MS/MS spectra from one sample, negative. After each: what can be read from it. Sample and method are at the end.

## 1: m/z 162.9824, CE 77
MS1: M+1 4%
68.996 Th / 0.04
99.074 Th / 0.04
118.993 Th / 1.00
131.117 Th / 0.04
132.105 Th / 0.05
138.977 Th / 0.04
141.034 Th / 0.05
[M-H]- of C3HF5O2, probably PFPrA, O=C(O)C(F)(F)C(F)(F)F. Confidence 0.76. Retention time: 415 s.
Chance of each structure for C3HF5O2 [M-H]-: PFPrA, O=C(O)C(F)(F)C(F)(F)F (76%); other (24%)
Annotated peaks: 118.993: C2F5- (CO2 lost); 68.996: CF3- (C2F2O2 lost)

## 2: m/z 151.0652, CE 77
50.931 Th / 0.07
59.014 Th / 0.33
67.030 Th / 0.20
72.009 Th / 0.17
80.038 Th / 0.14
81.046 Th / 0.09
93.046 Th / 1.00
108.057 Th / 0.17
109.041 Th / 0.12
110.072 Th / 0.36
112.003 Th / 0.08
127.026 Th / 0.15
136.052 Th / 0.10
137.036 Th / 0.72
Fragments with one fitting formula: 72.009 C2H2NO2-. The spectrum may be mixed. Retention time: 416 s.

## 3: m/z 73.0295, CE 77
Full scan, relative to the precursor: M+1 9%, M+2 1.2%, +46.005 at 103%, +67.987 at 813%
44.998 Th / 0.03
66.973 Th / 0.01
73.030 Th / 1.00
The ion is C3H5O2-. This scan alone may not settle the call. Confidence 0.98. Retention time: 417 s.
Chance of each structure: propionate, CCC(=O)O as [M-H]- (11%); Hydroxyacetone, CC(=O)CO as [M-H]- (5%); Methyl acetate, COC(C)=O as [M-H]- (3%); Glycerol, OCC(O)CO as [M-H-H2O]- (3%); other (78%)
Annotated peaks: 73.030: C3H5O2- precursor; 44.998: CHO2- (C2H4 lost)

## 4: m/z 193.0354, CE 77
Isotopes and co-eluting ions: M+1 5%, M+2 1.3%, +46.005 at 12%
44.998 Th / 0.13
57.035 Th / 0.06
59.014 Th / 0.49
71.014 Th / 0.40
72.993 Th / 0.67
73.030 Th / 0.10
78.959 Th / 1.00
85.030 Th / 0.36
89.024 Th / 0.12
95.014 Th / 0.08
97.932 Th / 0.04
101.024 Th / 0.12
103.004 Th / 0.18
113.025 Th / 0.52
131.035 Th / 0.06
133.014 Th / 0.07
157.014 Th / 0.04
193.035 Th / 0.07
[M-H]- of C6H10O7; a weak lead is 2,3,4,5-tetrahydroxy-6-oxohexanoic acid, O=CC(O)C(O)C(O)C(O)C(=O)O or something close to it. Likely class: Organooxygen compounds. Confidence 0.61. Retention time: 420 s.
Chance of each structure for C6H10O7 [M-H]-: 2,3,4,5-tetrahydroxy-6-oxohexanoic acid, O=CC(O)C(O)C(O)C(O)C(=O)O (61%); Glucuronic acid, O=C(O)C1OC(O)C(O)C(O)C1O (15%); 2,3,4-trihydroxy-3-(hydroxymethyl)-5-oxopentanoic acid, O=CC(O)C(O)(CO)C(O)C(=O)O (4%); other (20%)
Annotated peaks: 193.035: C6H9O7- precursor; 157.014: C6H5O5- (2 H2O lost); 133.014: C4H5O5- (C2H4O2 lost); 131.035: C5H7O4- (CH2O3 lost); 113.025: C5H5O3- (CH4O4 lost); 103.004: C3H3O4- (C3H6O3 lost); 101.024: C4H5O3- (C2H4O4 lost); 95.014: C5H3O2- (CH6O5 lost); 89.024: C3H5O3- (C3H4O4 lost); 85.030: C4H5O2- (C2H4O5 lost); 73.030: C3H5O2- (C3H4O5 lost); 72.993: C2HO3- (C4H8O4 lost); 71.014: C3H3O2- (C3H6O5 lost); 59.014: C2H3O2- (C4H6O5 lost); 57.035: C3H5O- (C3H4O6 lost); 44.998: CHO2- (C5H8O5 lost)

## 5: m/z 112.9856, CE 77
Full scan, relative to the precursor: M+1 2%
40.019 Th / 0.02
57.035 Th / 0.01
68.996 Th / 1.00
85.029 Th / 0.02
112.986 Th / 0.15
[M-H]- of C2HF3O2, probably Trifluoroacetic acid, O=C(O)C(F)(F)F. Confidence 0.82. Retention time: 421 s.
Chance of each structure for C2HF3O2 [M-H]-: Trifluoroacetic acid, O=C(O)C(F)(F)F (82%); other (18%)
Annotated peaks: 112.986: C2F3O2- precursor; 68.996: CF3- (CO2 lost)

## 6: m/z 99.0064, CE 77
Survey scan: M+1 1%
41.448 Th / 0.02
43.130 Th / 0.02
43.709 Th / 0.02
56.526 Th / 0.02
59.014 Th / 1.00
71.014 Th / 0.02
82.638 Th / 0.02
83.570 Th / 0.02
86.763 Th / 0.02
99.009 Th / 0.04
The ion is C4H3O3-. Confidence 0.91. Retention time: 421 s.

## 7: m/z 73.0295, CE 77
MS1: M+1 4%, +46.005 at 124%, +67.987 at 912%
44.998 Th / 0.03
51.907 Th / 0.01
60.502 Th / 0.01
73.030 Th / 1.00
The ion is C3H5O2-. This scan alone may not settle the call. Confidence 0.98. Retention time: 422 s.
Chance of each structure for C3H6O2 [M-H]-: propionate, CCC(=O)O (9%); Hydroxyacetone, CC(=O)CO (5%); Methyl acetate, COC(C)=O (3%); other (83%)
Annotated peaks: 73.030: C3H5O2- precursor; 44.998: CHO2- (C2H4 lost)

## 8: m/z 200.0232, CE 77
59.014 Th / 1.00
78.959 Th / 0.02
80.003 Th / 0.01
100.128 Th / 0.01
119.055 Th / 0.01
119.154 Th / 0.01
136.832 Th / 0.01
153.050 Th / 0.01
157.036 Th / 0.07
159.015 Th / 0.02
Fragments with one fitting formula: 59.014 C2H3O2-. Formula candidates: C4H10NO6S- (46% of fragment height). Retention time: 423 s.

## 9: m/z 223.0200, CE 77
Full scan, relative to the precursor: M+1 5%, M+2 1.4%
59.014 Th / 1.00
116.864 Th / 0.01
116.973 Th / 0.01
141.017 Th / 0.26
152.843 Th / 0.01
Probably not a sample metabolite as such: salt cluster ion, C6H9O6Na2-. Confidence 0.97. Retention time: 423 s.

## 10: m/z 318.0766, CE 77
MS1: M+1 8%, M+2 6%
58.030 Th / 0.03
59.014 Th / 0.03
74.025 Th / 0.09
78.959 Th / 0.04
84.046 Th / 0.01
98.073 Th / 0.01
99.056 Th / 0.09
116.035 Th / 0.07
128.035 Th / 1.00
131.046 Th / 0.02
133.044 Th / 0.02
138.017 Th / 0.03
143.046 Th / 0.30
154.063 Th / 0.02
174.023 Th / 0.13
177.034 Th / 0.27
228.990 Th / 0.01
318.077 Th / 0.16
[M-H]- of C11H17N3O6S; a weak lead is NC(CSCN1C(=O)CCC1C(=O)O)C(=O)NCC(=O)O or something close to it. Likely class: Carboxylic acids and derivatives. Confidence 0.56. Retention time: 424 s.
Chance of each structure for C11H17N3O6S [M-H]-: NC(CSCN1C(=O)CCC1C(=O)O)C(=O)NCC(=O)O (56%); other (44%)
Annotated peaks: 318.077: C11H16N3O6S- precursor; 177.034: C5H9N2O3S- (C6H7NO3 lost); 174.023: C6H8NO3S- (C5H8N2O3 lost); 143.046: C5H7N2O3- (C6H9NO3S lost); 128.035: C5H6NO3- (C6H10N2O3S lost); 116.035: C4H6NO3-; 99.056: C4H7N2O-; 74.025: C2H4NO2-

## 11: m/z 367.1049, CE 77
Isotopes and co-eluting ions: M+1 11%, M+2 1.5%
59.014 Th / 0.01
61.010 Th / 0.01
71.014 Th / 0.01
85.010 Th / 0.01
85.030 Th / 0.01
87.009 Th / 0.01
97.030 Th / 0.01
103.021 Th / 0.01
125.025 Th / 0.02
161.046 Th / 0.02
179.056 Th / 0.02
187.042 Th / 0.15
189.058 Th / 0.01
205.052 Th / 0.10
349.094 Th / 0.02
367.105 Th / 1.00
Neutral losses: H2O to 349.094, C6H10O5 to 205.052, C6H12O6 to 187.042. Fragments with one fitting formula: 161.046 C6H9O5-, 125.025 C6H5O3-, 97.030 C5H5O2-, 87.009 C3H3O3-, 85.030 C4H5O2-, 71.014 C3H3O2-. Retention time: 425 s.

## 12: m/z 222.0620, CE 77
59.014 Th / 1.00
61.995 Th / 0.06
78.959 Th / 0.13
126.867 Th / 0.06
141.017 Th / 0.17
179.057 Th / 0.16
Ion formula probably C7H12NO7-. Confidence 0.67. Retention time: 426 s.
Chance of each structure for C7H13NO7 [M-H]-: [(2R,3R,4S,5R)-2,3,4,5-tetrahydroxy-6-oxohexyl] carbamate, NC(=O)OCC(O)C(O)C(O)C(O)C=O (15%); NC(=O)OC1OC(CO)C(O)C(O)C1O (11%); [(2R,3S,5R,6R)-2,3,4,5,6-pentahydroxycyclohexyl] carbamate, NC(=O)OC1C(O)C(O)C(O)C(O)C1O (5%); [2,4,5-trihydroxy-6-(hydroxymethyl)oxan-3-yl] carbamate, NC(=O)OC1C(O)OC(CO)C(O)C1O (5%); NC(=O)OCC1OC(O)C(O)C(O)C1O (in silico) (5%); other (59%)
Annotated peaks: 179.057: C6H11O6- (HNCO lost); 59.014: C2H3O2- (C5H9NO5 lost)

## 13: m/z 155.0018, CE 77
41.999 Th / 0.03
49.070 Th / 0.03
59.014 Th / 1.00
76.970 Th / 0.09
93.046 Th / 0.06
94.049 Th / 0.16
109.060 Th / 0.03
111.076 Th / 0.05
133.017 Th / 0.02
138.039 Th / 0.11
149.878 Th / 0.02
Likely inorganic or metal-containing ion. This scan alone may not settle the call. Confidence 0.78. Retention time: 426 s.

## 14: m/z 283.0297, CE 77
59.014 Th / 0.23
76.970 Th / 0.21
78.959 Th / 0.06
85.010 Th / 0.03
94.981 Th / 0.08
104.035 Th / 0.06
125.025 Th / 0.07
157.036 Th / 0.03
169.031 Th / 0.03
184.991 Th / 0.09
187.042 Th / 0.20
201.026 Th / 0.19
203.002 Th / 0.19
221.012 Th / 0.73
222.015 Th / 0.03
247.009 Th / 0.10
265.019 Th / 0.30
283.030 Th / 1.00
Neutral losses: H2O to 265.019, 2 H2O to 247.009. Fragments with one fitting formula: 125.025 C6H5O3-, 104.035 C3H6NO3-, 59.014 C2H3O2-. Formula candidates: C12H9ClFN2O3- (52% of fragment height). Retention time: 426 s.

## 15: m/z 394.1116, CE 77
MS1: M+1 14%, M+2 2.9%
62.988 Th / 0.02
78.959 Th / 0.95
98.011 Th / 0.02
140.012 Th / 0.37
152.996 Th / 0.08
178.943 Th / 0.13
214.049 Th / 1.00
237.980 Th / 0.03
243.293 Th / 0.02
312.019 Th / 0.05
Neutral losses: C6H12O6 to 214.049. Formula candidates: C11H25NO12P- (74% of fragment height). If C11H25NO12P-: peaks explained: 214.049 C5H13NO6P-, 152.996 C3H6O5P-, 140.012 C2H7NO4P-, 78.959 O3P-. Retention time: 427 s.

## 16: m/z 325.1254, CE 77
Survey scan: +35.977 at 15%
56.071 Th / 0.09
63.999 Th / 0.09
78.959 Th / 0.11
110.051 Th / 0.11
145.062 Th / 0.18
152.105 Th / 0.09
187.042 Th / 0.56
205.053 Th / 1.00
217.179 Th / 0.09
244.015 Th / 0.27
Neutral losses: C6H12O6 to 145.062. Fragments with one fitting formula: 145.062 C5H9N2O3-. Retention time: 427 s.

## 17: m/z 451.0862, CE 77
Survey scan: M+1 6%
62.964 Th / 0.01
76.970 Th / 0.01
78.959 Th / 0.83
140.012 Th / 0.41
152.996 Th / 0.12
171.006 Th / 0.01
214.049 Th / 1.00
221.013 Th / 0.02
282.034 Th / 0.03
Ion formula probably C10H26N2NaO12P2-. This ion alone may not settle the call. Confidence 0.76. Retention time: 428 s.
Annotated peaks: 78.959: O3P-

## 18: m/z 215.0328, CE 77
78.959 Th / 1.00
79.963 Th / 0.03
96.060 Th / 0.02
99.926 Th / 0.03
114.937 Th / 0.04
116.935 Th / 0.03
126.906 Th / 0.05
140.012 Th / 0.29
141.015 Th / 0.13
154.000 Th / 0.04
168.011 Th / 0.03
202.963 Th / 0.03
Ion formula probably C5H12O7P-. Confidence 0.67. The spectrum may be mixed. Retention time: 429 s.
Chance of each structure for C5H13O7P [M-H]-: 2,3-dihydroxypropyl 2-hydroxyethyl hydrogen phosphate, O=P(O)(OCCO)OCC(O)CO (9%); [2-hydroxy-3-(2-hydroxyethoxy)propyl] dihydrogen phosphate, O=P(O)(O)OCC(O)COCCO (5%); 2-C-Methylerythritol 4-phosphate, CC(O)(CO)C(O)COP(=O)(O)O (4%); other (82%)
Annotated peaks: 78.959: O3P- (C5H12O4 lost)

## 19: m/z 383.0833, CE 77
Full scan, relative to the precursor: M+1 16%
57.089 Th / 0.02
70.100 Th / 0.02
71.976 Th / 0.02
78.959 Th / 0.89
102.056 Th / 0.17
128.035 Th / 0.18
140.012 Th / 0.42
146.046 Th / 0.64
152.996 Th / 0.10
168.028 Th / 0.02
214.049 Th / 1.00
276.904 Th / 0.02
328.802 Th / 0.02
Fragments with one fitting formula: 146.046 C5H8NO4-, 128.035 C5H6NO3-, 102.056 C4H8NO2-. Retention time: 429 s.

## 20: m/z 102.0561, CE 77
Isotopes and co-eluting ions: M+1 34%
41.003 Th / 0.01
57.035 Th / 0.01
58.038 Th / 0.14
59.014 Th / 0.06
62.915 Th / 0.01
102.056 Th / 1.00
Fragments with one fitting formula: 59.014 C2H3O2-, 57.035 C3H5O-, 41.003 C2HO-. Retention time: 429 s.

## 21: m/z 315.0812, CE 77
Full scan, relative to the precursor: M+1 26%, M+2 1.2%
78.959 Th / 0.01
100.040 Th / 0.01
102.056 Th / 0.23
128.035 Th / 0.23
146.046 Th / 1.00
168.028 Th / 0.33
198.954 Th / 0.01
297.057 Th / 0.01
Fragments with one fitting formula: 146.046 C5H8NO4-, 128.035 C5H6NO3-, 102.056 C4H8NO2-. Retention time: 429 s.

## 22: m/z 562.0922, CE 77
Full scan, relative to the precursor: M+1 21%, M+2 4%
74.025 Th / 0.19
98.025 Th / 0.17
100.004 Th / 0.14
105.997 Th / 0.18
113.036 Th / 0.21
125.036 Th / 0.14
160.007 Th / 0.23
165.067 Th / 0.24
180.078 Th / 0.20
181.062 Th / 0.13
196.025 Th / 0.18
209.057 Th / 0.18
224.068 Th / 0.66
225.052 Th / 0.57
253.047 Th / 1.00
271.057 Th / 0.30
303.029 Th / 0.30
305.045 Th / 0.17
Fragments with one fitting formula: 125.036 C5H5N2O2-, 113.036 C4H5N2O2-, 100.004 C3H2NO3-, 98.025 C4H4NO2-, 74.025 C2H4NO2-. Possible markers: 74.025 (glycinate). Formula candidates: C16H25N3O17P- (96% of fragment height); C19H24N5O11S2- (100% of fragment height). Retention time: 430 s.

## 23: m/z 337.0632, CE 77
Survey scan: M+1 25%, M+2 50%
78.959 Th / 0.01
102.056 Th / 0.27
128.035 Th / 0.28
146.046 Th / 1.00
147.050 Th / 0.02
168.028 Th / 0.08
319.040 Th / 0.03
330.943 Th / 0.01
Fragments with one fitting formula: 128.035 C5H6NO3-, 102.056 C4H8NO2-. Formula candidates: C12H18ClN2O5S- (76% of fragment height). Retention time: 430 s.

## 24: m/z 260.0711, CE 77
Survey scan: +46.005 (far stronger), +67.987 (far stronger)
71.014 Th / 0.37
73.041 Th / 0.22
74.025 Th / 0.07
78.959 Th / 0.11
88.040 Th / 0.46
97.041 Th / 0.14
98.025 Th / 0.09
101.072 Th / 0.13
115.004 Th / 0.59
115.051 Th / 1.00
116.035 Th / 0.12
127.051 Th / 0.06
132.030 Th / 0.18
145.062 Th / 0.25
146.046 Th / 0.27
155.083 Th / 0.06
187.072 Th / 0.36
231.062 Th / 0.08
Fragments with one fitting formula: 155.083 C7H11N2O2-, 146.046 C5H8NO4-, 145.062 C5H9N2O3-, 127.051 C5H7N2O2-, 116.035 C4H6NO3-, 115.051 C4H7N2O2-, 115.004 C4H3O4-, 101.072 C4H9N2O-, 98.025 C4H4NO2-, 97.041 C4H5N2O-, 88.040 C3H6NO2-, 74.025 C2H4NO2-, 73.041 C2H5N2O-, 71.014 C3H3O2-. Retention time: 430 s.

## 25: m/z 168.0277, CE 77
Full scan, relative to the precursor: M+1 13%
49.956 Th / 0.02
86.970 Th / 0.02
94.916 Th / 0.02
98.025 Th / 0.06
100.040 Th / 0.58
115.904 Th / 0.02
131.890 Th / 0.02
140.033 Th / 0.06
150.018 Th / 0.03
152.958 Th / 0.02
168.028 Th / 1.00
[M+Na-2H]- of C5H9NO4, probably glutamic acid, NC(CCC(=O)O)C(=O)O. This ion alone may not settle the call. Confidence 0.84. Retention time: 430 s.
Annotated peaks: 168.028: C5H7NNaO4- precursor; 150.018: C5H5NNaO3- (H2O lost); 140.033: C4H7NNaO3- (CO lost); 100.040: C4H6NO2- (CHNaO2 lost); 98.025: C4H4NO2- (CH3NaO2 lost)

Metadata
Source: Mus musculus
Mass spectrometer: Thermo orbitrap exploris 240
Time: 2 h
Genotype: MBC knockout
Material: differentiated brown adipocytes
Treatment: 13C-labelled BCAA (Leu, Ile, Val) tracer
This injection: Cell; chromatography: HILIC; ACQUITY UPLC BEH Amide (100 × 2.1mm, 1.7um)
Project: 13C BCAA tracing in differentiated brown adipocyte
